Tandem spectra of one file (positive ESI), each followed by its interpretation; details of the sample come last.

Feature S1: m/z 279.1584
strong (>30%): 149.0230 [C8H5O3+] 220.9704
medium (5-30%): 102.0800 158.9040 180.8929 196.9267 218.9344
-> Likely formula C16H22O4 ([M+H]+, ion C16H23O4+). (p = 0.93). It comes off at 7 s.
Candidates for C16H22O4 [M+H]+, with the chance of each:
  Dibutyl phthalate, CCCCOC(=O)c1ccccc1C(=O)OCCCC, p=30%
  Diisobutyl phthalate, CC(C)COC(=O)c1ccccc1C(=O)OCC(C)C, p=11%
  MEHP, CCCCC(CC)COC(=O)c1ccccc1C(=O)O, p=8%
  Octyl hydrogen phthalate, CCCCCCCCOC(=O)c1ccccc1C(=O)O, p=5%
  something else, p=46%

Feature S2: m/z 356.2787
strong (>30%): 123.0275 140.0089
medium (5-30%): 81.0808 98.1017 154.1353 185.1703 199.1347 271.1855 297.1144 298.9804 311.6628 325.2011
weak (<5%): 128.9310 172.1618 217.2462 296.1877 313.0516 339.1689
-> Tentative composition C20H38NO4+. This scan alone may not settle the call. Much of the strong signal is not assigned to this ion. It comes off at 29 s.

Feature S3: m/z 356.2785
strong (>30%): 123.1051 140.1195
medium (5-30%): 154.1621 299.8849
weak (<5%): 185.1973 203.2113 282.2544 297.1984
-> Tentative composition C20H38NO4+. This scan alone may not settle the call. It comes off at 53 s.

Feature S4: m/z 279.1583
strong (>30%): 149.0229 [C8H5O3+] 220.9706
medium (5-30%): 196.9258
weak (<5%): 112.9878 139.0712 198.8948 218.9385 252.9285 261.2623
-> Likely formula C16H22O4 ([M+H]+, ion C16H23O4+). (p = 0.94). It comes off at 47 s.
Candidates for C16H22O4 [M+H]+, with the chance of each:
  Dibutyl phthalate, CCCCOC(=O)c1ccccc1C(=O)OCCCC, p=30%
  Diisobutyl phthalate, CC(C)COC(=O)c1ccccc1C(=O)OCC(C)C, p=11%
  MEHP, CCCCC(CC)COC(=O)c1ccccc1C(=O)O, p=8%
  Octyl hydrogen phthalate, CCCCCCCCOC(=O)c1ccccc1C(=O)O, p=5%
  something else, p=46%

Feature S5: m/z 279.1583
strong (>30%): 149.0229 [C8H5O3+]
medium (5-30%): 196.9250 220.9702 252.9276
weak (<5%): 154.2003 158.9047 185.7757 210.7955 220.8851 261.2189
-> Likely formula C16H22O4 ([M+H]+, ion C16H23O4+). This scan alone may not settle the call. (p = 0.86). It comes off at 59 s.
Candidates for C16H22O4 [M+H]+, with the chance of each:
  Dibutyl phthalate, CCCCOC(=O)c1ccccc1C(=O)OCCCC, p=30%
  Diisobutyl phthalate, CC(C)COC(=O)c1ccccc1C(=O)OCC(C)C, p=7%
  MEHP, CCCCC(CC)COC(=O)c1ccccc1C(=O)O, p=4%
  Octyl hydrogen phthalate, CCCCCCCCOC(=O)c1ccccc1C(=O)O, p=4%
  something else, p=55%

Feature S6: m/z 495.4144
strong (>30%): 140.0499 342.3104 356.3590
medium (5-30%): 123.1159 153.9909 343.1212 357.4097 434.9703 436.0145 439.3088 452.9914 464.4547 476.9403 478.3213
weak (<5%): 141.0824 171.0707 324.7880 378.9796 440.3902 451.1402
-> Fragments with one fitting formula: 140.0499 C10H6N+, 123.1159 C9H15+. Formula: undetermined. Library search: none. It comes off at 55 s.

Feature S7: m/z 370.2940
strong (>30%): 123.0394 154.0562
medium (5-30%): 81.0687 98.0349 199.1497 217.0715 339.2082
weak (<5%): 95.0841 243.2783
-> Tentative composition C21H40NO4+. Much of the strong signal is not assigned to this ion. It comes off at 63 s.

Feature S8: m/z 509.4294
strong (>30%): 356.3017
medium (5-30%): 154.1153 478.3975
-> Candidate ion formulas, none certain: C30H57N2O4+ 0.28. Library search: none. It comes off at 81 s.

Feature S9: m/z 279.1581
strong (>30%): 149.0229 [C8H5O3+]
medium (5-30%): 158.9039 196.9261 220.8884 220.9699
weak (<5%): 108.1262 156.8431 276.1962
-> Likely formula C16H22O4 ([M+H]+, ion C16H23O4+). (p = 0.95). It comes off at 83 s.
Candidates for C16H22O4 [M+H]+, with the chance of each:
  Dibutyl phthalate, CCCCOC(=O)c1ccccc1C(=O)OCCCC, p=30%
  Diisobutyl phthalate, CC(C)COC(=O)c1ccccc1C(=O)OCC(C)C, p=11%
  MEHP, CCCCC(CC)COC(=O)c1ccccc1C(=O)O, p=8%
  Octyl hydrogen phthalate, CCCCCCCCOC(=O)c1ccccc1C(=O)O, p=5%
  something else, p=46%

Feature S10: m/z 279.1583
strong (>30%): 149.0231 [C8H5O3+] 220.9704
medium (5-30%): 158.9042 196.9266 218.9323 220.8859 263.9179
weak (<5%): 114.9213 135.8822
-> Likely formula C16H22O4 ([M+H]+, ion C16H23O4+). This scan alone may not settle the call. (p = 0.86). It comes off at 23 s.
Candidates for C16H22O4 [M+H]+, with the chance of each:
  Dibutyl phthalate, CCCCOC(=O)c1ccccc1C(=O)OCCCC, p=30%
  Diisobutyl phthalate, CC(C)COC(=O)c1ccccc1C(=O)OCC(C)C, p=7%
  MEHP, CCCCC(CC)COC(=O)c1ccccc1C(=O)O, p=4%
  Octyl hydrogen phthalate, CCCCCCCCOC(=O)c1ccccc1C(=O)O, p=4%
  something else, p=55%

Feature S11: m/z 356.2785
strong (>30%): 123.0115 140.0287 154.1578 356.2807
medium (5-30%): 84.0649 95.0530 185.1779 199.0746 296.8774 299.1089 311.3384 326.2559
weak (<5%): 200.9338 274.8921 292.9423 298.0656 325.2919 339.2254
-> Tentative composition C20H38NO4+. This scan alone may not settle the call. Much of the strong signal is not assigned to this ion. It comes off at 88 s.

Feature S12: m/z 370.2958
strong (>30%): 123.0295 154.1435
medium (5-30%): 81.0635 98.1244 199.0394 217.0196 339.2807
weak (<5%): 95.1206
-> Tentative composition C21H40NO4+. This scan alone may not settle the call. Much of the strong signal is not assigned to this ion. It comes off at 2 s.

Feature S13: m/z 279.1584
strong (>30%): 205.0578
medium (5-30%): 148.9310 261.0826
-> Tentative composition C16H23O4+. This scan alone may not settle the call. Much of the strong signal is not assigned to this ion. It comes off at 72 s.

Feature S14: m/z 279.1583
strong (>30%): 149.0232 [C8H5O3+] 220.9706
medium (5-30%): 158.9040 196.9265 218.9338 221.9287
weak (<5%): 133.8611 167.8098 240.8208
-> Likely formula C16H22O4 ([M+H]+, ion C16H23O4+). Likely class: Benzene and substituted derivatives. (p = 0.94). It comes off at 35 s.
Candidates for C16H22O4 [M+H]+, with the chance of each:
  Dibutyl phthalate, CCCCOC(=O)c1ccccc1C(=O)OCCCC, p=30%
  Diisobutyl phthalate, CC(C)COC(=O)c1ccccc1C(=O)OCC(C)C, p=11%
  MEHP, CCCCC(CC)COC(=O)c1ccccc1C(=O)O, p=8%
  Octyl hydrogen phthalate, CCCCCCCCOC(=O)c1ccccc1C(=O)O, p=5%
  something else, p=46%

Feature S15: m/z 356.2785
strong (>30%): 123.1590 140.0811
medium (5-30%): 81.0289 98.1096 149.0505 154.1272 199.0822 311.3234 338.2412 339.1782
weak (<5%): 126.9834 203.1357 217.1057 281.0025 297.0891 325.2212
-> Tentative composition C20H38NO4+. This scan alone may not settle the call. Much of the strong signal is not assigned to this ion. It comes off at 64 s.

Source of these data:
Mass spectrometer: LTQ Velos ETD
Preparation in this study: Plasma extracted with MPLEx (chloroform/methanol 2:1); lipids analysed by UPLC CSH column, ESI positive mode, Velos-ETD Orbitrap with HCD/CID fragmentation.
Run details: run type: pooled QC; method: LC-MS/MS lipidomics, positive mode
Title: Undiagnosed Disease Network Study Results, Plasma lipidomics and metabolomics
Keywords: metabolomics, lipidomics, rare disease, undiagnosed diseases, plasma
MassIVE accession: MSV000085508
